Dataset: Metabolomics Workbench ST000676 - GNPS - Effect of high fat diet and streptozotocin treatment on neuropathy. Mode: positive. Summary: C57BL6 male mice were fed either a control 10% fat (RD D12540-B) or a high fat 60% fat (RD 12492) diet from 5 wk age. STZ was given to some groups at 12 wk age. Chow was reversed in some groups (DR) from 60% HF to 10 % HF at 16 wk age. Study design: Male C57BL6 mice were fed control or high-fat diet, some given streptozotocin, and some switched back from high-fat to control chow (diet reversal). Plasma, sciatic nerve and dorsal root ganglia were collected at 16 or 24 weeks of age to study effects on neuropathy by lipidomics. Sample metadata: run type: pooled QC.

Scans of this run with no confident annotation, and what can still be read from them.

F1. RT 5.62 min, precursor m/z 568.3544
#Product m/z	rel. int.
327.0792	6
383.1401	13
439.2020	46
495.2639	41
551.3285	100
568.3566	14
C34H51NO4P+; most likely C34H47O4P as [M+NH4]+. No structure assigned. Estimated probability 0.90.
Candidates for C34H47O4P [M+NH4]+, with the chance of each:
bis(2,4-ditert-butylphenyl) phenyl phosphate, CC(C)(C)c1ccc(OP(=O)(Oc2ccccc2)Oc2ccc(C(C)(C)C)cc2C(C)(C)C)c(C(C)(C)C)c1, p=22%
CC(C)(C)c1ccc(OP(=O)(Oc2ccc(C(C)(C)C)cc2)Oc2ccc(C(C)(C)C)cc2C(C)(C)C)cc1 (in silico), p=12%
not listed, p=66%
Peak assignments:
327.0792 C18H16O4P+
383.1401 C22H24O4P+
439.2020 C26H32O4P+
495.2639 C30H40O4P+
551.3285 C34H48O4P+
568.3566 precursor

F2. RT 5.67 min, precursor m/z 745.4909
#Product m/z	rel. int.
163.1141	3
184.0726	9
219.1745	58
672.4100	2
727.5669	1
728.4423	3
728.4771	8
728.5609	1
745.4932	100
Tentatively CC(C)(C)c1cc(Cn2c(=O)n(Cc3cc(C(C)(C)C)c(O)c(C(C)(C)C)c3)c(=O)n(Cc3cc(C(C)(C)C)c(O)c(C(C)(C)C)c3)c2=O)ccc1O (C44H61N3O6, [M+NH4]+). Likely class: Benzene and substituted derivatives. This scan alone may not settle the call. Estimated probability 0.59.
Candidates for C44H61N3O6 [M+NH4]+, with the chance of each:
CC(C)(C)c1cc(Cn2c(=O)n(Cc3cc(C(C)(C)C)c(O)c(C(C)(C)C)c3)c(=O)n(Cc3cc(C(C)(C)C)c(O)c(C(C)(C)C)c3)c2=O)ccc1O, p=59%
not listed, p=41%
Peak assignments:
184.0726 C7H10N3O3+
219.1745 C15H23O+
745.4932 precursor

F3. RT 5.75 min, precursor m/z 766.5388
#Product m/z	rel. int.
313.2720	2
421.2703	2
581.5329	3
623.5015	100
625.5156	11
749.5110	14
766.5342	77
Tentative composition C43H77NO8P+. Estimated probability 0.65.
Peak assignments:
749.5110 C43H74O8P+
766.5342 precursor

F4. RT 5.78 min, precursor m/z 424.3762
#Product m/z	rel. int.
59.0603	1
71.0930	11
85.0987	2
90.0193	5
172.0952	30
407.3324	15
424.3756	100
Tentative composition C26H50NO3+. This scan alone may not settle the call.

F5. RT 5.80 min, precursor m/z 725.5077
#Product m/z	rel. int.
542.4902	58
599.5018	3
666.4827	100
Tentative composition C41H74O8P+. This scan alone may not settle the call.

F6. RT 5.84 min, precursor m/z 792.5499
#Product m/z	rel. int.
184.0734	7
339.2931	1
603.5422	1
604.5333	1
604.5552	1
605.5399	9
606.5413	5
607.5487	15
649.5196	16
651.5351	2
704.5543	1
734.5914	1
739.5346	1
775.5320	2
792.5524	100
Tentative composition C45H79NO8P+. The call may need more than this one scan. Estimated probability 0.62.
Peak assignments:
184.0734 C5H15NO4P+
604.5333 C38H70NO4+
607.5487 C42H71O2+
651.5351 C43H71O4+
775.5320 C45H76O8P+
792.5524 precursor

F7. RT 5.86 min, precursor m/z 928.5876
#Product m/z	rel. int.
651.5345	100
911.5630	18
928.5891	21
Tentatively the lipid PI 40:6 (C49H83O13P, [M+NH4]+). Estimated probability 0.58.
Peak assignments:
911.5630 C49H84O13P+
928.5891 precursor

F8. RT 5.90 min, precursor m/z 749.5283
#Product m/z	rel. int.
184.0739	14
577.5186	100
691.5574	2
C40H78O10P+; most likely C40H77O10P as [M+H]+. No structure assigned. Likely class: Glycerophospholipids. This scan alone may not settle the call. Estimated probability 0.87.
Peak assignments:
184.0739 C9H12O4+•
577.5186 C37H69O4+

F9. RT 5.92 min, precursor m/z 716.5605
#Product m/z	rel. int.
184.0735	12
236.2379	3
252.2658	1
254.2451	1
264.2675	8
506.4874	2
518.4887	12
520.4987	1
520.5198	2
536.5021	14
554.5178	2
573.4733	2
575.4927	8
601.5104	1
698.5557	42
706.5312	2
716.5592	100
Losses from the precursor: C6H12O6 to 536.5021. Formula: undetermined. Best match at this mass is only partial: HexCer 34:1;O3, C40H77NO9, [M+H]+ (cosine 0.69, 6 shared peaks).

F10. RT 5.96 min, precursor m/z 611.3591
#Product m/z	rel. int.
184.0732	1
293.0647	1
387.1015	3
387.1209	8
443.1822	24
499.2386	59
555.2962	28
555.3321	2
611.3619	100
Tentative composition C28H52N4NaO9+. This scan alone may not settle the call.

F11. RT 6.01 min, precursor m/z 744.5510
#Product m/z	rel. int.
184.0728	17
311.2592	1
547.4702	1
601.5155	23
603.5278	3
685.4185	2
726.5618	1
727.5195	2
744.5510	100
Tentative composition C41H79NO8P+. Likely class: Glycerophospholipids. Estimated probability 0.77.
Peak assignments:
184.0728 C5H15NO4P+
311.2592 C19H35O3+
547.4702 C35H63O4+
601.5155 C39H69O4+
744.5510 precursor

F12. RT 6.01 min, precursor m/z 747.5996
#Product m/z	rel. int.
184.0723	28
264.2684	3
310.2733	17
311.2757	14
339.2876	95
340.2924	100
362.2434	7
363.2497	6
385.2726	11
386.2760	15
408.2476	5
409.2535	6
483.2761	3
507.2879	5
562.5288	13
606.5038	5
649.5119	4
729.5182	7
Tentative composition C41H84N2O7P+. Estimated probability 0.75.
Peak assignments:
184.0723 C5H15NO4P+
310.2733 C19H36NO2+
311.2757 C23H35+
339.2876 C21H39O3+
362.2434 C18H37NO4P+
562.5288 C33H73NO3P+

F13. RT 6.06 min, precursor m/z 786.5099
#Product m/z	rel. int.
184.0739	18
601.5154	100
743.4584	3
Tentative composition C45H73NO8P+. This scan alone may not settle the call. Estimated probability 0.71.
Peak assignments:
184.0739 C5H15NO4P+
601.5154 C39H69O4+

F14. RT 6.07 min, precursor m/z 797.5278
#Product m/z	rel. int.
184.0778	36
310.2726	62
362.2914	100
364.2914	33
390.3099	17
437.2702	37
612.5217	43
Tentative composition C42H79NaO10P+. This scan alone may not settle the call.

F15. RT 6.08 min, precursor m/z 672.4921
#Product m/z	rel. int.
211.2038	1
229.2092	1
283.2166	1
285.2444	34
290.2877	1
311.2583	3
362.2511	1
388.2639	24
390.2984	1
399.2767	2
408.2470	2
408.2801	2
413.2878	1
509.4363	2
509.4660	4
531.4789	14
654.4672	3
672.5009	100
Tentatively the lipid PE O-32:3 (C37H70NO7P, [M+H]+). Estimated probability 0.65.
Peak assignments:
285.2444 C17H33O3+
311.2583 C19H35O3+
388.2639 C20H39NO4P+
531.4789 C35H63O3+
672.5009 precursor

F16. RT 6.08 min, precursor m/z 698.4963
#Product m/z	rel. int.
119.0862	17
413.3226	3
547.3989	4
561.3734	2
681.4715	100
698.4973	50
Tentative composition C42H68NO7+. Estimated probability 0.58.
Candidates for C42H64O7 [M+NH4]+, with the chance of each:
CCCCCCCCCCCCCCCCCC(=O)OCC(O)C1OC(c2ccc(C)c(C)c2)OC2COC(c3ccc(C)c(C)c3)OC21, p=14%
not listed, p=86%
Peak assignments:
119.0862 C9H11+
547.3989 C33H55O6+
681.4715 C42H65O7+
698.4973 precursor

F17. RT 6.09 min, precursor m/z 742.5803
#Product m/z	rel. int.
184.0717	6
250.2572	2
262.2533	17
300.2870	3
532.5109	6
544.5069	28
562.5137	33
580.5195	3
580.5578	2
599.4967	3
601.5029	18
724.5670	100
Composition C42H80NO9+; not identified further.

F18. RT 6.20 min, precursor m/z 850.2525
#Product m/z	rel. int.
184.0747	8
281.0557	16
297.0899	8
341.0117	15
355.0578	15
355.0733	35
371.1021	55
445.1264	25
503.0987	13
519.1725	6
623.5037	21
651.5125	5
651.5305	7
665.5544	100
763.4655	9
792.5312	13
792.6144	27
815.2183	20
Likely siloxane background ion. This scan alone may not settle the call. Estimated probability 0.93.

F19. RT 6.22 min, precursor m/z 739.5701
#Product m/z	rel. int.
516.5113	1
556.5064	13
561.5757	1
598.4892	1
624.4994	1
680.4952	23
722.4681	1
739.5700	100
C40H81N2NaO6P+; most likely C40H81N2O6P as [M+Na]+. No structure assigned. Likely class: Sphingolipids. Estimated probability 0.88.
Peak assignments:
680.4952 C37H72NNaO6P+
739.5700 precursor

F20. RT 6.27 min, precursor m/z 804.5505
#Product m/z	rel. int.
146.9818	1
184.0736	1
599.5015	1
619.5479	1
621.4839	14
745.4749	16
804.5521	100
C44H80NNaO8P+; most likely C44H80NO8P as [M+Na]+. No structure assigned. Likely class: Glycerophospholipids. Estimated probability 0.74.
Peak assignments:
745.4749 C41H71NaO8P+
804.5521 precursor

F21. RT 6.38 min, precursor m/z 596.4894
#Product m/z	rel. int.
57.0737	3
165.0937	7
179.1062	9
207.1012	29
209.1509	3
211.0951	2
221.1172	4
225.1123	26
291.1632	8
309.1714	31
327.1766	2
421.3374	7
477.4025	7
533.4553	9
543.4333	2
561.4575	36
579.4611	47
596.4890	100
Tentative composition C35H66NO6+. Estimated probability 0.66.
Peak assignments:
179.1062 C11H15O2+
207.1012 C12H15O3+
221.1172 C13H17O3+
225.1123 C12H17O4+
309.1714 C17H25O5+
533.4553 C34H61O4+
579.4611 C35H63O6+
596.4890 precursor

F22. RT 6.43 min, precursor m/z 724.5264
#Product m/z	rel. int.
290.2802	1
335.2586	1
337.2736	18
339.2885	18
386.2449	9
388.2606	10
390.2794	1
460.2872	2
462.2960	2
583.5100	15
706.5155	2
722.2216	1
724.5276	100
Tentatively the lipid PE O-36:5 (C41H74NO7P, [M+H]+). Estimated probability 0.64.
Peak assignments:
335.2586 C21H35O3+
337.2736 C21H37O3+
339.2885 C21H39O3+
386.2449 C20H37NO4P+
388.2606 C20H39NO4P+
462.2960 C23H45NO6P+
583.5100 C39H67O3+
706.5155 C41H73NO6P+
724.5276 precursor

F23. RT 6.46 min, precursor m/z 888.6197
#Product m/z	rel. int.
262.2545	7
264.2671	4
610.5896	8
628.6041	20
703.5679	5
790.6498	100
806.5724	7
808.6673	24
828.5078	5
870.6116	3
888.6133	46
Composition C48H90NO11S+; not identified further.

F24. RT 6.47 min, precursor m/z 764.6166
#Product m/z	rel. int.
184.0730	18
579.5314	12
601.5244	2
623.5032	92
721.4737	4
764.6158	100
Tentatively the lipid PC O-34:0;O (C42H86NO8P, [M+H]+). Estimated probability 0.62.
Peak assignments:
184.0730 C5H15NO4P+
579.5314 C37H71O4+
623.5032 C34H72O7P+
764.6158 precursor

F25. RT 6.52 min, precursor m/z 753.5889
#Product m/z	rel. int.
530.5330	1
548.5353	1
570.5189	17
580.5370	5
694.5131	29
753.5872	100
Probably SM 36:1;O2, C41H83N2O6P, as [M+Na]+. Estimated probability 0.89.
Peak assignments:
694.5131 C38H74NNaO6P+
753.5872 precursor
